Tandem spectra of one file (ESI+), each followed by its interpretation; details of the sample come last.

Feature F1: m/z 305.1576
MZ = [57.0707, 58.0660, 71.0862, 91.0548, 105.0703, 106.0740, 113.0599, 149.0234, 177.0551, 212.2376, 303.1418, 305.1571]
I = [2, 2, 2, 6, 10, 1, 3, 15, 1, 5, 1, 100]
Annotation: By mass alone: 113.0599 C6H9O2+, 105.0703 C8H9+, 91.0548 C7H7+. Possible markers: 91.0548 (benzyl or tropylium). It comes off at 13.9 min.

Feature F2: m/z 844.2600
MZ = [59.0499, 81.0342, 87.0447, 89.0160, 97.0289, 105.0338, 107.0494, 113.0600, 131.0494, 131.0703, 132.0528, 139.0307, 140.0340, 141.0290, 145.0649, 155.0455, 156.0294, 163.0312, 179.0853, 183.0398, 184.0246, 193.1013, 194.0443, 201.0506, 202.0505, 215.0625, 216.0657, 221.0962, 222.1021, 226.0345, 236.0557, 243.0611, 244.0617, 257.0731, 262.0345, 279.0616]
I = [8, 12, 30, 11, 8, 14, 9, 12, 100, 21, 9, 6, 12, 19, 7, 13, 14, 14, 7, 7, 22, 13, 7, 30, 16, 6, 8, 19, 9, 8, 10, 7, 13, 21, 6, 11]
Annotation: By mass alone: 155.0455 C6H7N2O3+, 113.0600 C6H9O2+, 87.0447 C4H7O2+. It comes off at 13.9 min.

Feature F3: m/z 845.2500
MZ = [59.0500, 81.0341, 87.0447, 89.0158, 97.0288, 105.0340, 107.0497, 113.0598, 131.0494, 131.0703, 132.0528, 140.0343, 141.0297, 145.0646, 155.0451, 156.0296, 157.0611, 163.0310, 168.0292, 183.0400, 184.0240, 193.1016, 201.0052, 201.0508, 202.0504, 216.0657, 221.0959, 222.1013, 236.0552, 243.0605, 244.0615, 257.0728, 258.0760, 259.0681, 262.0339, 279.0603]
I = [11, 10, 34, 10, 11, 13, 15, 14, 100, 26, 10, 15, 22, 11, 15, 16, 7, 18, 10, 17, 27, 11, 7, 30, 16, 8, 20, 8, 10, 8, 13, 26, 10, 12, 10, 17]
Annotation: By mass alone: 155.0451 C6H7N2O3+, 141.0297 C5H5N2O3+, 87.0447 C4H7O2+. It comes off at 13.9 min.

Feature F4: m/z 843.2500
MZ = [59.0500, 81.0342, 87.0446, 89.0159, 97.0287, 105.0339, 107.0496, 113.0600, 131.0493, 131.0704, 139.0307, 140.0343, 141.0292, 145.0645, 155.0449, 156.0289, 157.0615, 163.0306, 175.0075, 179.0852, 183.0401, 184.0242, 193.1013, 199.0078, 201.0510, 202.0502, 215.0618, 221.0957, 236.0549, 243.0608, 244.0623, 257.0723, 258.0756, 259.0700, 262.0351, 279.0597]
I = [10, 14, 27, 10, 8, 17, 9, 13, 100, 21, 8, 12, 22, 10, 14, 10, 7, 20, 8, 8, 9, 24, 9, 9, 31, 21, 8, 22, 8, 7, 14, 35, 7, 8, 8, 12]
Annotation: By mass alone: 113.0600 C6H9O2+, 87.0446 C4H7O2+, 81.0342 C5H5O+. It comes off at 13.9 min.

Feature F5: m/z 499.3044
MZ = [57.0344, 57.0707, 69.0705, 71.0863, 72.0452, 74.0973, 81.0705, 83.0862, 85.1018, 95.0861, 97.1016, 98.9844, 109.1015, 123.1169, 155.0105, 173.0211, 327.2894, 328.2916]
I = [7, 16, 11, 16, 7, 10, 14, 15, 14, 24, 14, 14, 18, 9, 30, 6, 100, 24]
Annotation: A weak lead: LPG 17:0, C23H47O9P, [M+H]+. It comes off at 14.0 min.

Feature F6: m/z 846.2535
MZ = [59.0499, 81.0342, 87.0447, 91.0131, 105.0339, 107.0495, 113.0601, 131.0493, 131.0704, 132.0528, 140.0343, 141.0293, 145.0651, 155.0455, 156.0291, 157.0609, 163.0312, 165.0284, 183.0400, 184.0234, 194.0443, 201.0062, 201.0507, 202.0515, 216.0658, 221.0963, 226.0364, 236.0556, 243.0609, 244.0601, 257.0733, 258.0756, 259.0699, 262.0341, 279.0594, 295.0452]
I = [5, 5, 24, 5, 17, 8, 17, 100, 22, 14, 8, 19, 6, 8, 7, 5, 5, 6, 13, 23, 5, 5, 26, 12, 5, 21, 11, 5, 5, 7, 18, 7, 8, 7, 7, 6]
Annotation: By mass alone: 141.0293 C5H5N2O3+, 131.0704 C6H11O3+, 87.0447 C4H7O2+. It comes off at 14.0 min.

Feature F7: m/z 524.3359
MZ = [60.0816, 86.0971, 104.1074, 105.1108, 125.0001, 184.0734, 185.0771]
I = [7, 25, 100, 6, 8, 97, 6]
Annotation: C25H51NO8P+; most likely C25H50NO8P as [M+H]+. No structure assigned. It comes off at 13.9 min.

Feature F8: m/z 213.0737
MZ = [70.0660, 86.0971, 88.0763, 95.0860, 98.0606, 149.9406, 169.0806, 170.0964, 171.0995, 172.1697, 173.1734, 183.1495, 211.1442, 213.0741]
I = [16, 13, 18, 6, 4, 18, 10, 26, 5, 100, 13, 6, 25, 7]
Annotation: By mass alone: 70.0660 C4H8N+. Possible markers: 70.0660 (proline immonium). It comes off at 14.0 min.

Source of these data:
Sample origin: Theonella swinhoei
Mass spectrometer: Q Exactive
Study design: Extracts of whole Theonella swinhoei (yellow chemotype) sponge were compared with two Entotheonella-enriched cell fractions obtained by differential centrifugation. The aim is to link the sponge's polyketides and modified peptides to the Entotheonella symbiont.
Run details: material: whole sponge; strain: yellow chemotype
Dataset: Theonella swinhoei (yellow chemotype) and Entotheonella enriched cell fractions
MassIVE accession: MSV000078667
